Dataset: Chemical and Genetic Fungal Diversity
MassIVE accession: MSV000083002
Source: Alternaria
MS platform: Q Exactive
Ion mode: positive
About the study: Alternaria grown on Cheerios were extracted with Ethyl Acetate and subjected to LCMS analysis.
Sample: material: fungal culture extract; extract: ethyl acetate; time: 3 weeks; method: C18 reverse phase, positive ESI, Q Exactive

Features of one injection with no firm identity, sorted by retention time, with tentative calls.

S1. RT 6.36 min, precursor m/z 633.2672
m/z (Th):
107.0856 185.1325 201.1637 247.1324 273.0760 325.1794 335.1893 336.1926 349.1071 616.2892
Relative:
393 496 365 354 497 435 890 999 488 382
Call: Low-mass fragments fit 107.0856 C8H11+.

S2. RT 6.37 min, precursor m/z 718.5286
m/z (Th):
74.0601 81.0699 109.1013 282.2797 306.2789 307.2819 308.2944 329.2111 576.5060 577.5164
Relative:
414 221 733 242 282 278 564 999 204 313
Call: Low-mass fragments fit 109.1013 C8H13+, 81.0699 C6H9+, 74.0601 C3H8NO+.

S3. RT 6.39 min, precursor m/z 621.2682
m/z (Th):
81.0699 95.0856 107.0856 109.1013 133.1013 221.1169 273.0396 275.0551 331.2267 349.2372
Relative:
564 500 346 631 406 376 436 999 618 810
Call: Ranked ion formulas (unconfirmed): C35H41O10+ (score 0.81, explains 100%). Top candidate: [M+H]+ of C35H40O10. If C35H41O10+: fragments: 349.2372 C21H33O4+, 331.2267 C21H31O3+, 275.0551 C14H11O6+, 273.0396 C14H9O6+, 221.1169 C13H17O3+, 133.1013 C10H13+, 109.1013 C8H13+, 107.0856 C8H11+, 95.0856 C7H11+, 81.0699 C6H9+.

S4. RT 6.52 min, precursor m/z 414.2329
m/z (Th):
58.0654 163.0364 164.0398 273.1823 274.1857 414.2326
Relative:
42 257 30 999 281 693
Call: C23H34NaO5+; most likely C23H34O5 as [M+Na]+. No structure assigned. What was isolated is the M+1 isotope of that ion. (p = 0.90)

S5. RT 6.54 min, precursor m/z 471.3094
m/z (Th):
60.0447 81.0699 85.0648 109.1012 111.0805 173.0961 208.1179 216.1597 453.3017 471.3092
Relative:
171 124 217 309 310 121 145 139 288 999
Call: Low-mass fragments fit 111.0805 C7H11O+, 109.1012 C8H13+, 85.0648 C5H9O+, 81.0699 C6H9+, 60.0447 C2H6NO+.

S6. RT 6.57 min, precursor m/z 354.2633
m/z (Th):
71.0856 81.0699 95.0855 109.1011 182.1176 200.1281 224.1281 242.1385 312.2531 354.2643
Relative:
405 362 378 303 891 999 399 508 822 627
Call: C20H36NO4+; most likely C20H35NO4 as [M+H]+. No structure assigned. (p = 0.77).
Peak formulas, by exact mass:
  354.2643 C20H36NO4+ (precursor)
  312.2531 C18H34NO3+ loss of C2H2O
  242.1385 C12H20NO4+
  224.1281 C12H18NO3+
  200.1281 C10H18NO3+
  182.1176 C10H16NO2+
  109.1011 C8H13+
  95.0855 C7H11+
  81.0699 C6H9+
  71.0856 C5H11+

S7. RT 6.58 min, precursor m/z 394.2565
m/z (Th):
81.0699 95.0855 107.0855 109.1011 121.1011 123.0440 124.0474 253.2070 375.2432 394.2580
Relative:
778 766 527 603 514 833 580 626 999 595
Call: Tentative composition C22H36NO5+.

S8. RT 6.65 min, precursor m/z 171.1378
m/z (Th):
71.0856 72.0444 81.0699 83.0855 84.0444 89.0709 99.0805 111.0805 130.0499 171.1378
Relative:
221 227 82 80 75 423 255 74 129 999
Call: C10H19O2+; most likely C10H18O2 as [M+H]+. No structure assigned. (p = 0.97).
Peak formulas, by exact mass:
  171.1378 C10H19O2+ (precursor)
  111.0805 C7H11O+ loss of C3H8O
  99.0805 C6H11O+ loss of C4H8O
  83.0855 C6H11+ loss of C4H8O2
  81.0699 C6H9+ loss of C4H10O2
  71.0856 C5H11+
Candidates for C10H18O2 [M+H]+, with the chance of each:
  0.12 3-methylnonane-2,4-dione, CCCCCC(=O)C(C)C(C)=O
  0.88 other
